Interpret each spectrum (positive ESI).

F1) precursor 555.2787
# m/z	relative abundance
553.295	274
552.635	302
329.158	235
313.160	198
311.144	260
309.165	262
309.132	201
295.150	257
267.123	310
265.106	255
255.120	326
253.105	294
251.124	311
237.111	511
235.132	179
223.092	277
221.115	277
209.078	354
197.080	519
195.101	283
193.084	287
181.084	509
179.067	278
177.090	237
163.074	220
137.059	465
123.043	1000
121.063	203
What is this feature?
Candidate ion formulas, none certain: C26H44NaO11+, score 0.11. tR 11.3 min.

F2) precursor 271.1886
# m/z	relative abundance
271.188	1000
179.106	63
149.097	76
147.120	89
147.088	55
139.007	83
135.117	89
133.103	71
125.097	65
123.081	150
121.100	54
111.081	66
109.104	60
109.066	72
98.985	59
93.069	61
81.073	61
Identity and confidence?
Best ion formula, uncertain: C15H27O4+. tR 5.0 min.
Fragment ions: 93.069 C7H9+ (C8H18O4 lost) | 109.066 C7H9O+ (C8H18O3 lost) | 111.081 C7H11O+ (C8H16O3 lost) | 121.100 C9H13+ (C6H14O4 lost) | 125.097 C8H13O+ (C7H14O3 lost) | 135.117 C10H15+ (C5H12O4 lost) | 149.097 C10H13O+ (C5H14O3 lost) | 271.188 precursor
Chance of each structure for C15H26O4 [M+H]+: CC1(C)OC2CC3(CCOCC3)OC2(C)CCC1O 0.06 | CC(C)C1C(O)CC2(C)OC2CCC2(C)OC2C1O 0.04 | Xylariterpenoid F, CC(C)(O)C(O)CCC1(C)C2CC(=O)C(C)(O)C1C2 0.04 | other 0.86

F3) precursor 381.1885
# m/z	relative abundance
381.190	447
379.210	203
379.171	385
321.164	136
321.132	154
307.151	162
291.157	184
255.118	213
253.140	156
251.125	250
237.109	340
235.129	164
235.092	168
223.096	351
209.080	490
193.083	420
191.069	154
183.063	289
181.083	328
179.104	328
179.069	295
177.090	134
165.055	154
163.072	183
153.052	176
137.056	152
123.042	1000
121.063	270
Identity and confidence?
Best ion formula, uncertain: C20H29O7+. The call may need more than this one scan. Some main peaks are unassigned, so the spectrum may be mixed. tR 11.7 min.

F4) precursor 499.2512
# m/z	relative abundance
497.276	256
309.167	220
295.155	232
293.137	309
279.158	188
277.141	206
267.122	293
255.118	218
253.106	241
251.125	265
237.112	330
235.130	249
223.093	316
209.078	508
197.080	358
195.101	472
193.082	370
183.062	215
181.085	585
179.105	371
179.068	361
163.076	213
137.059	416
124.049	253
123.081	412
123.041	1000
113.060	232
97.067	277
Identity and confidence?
Candidate ion formulas, none certain: C23H40NaO10+, score 0.10. tR 8.3 min.

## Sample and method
Acquired on: maXis
Preparation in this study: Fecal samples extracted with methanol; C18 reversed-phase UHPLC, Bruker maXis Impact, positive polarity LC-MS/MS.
Run type: standard
Method: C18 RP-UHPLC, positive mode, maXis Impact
Material: standard mix
Data set: SEED Mouse Fecal
Accession: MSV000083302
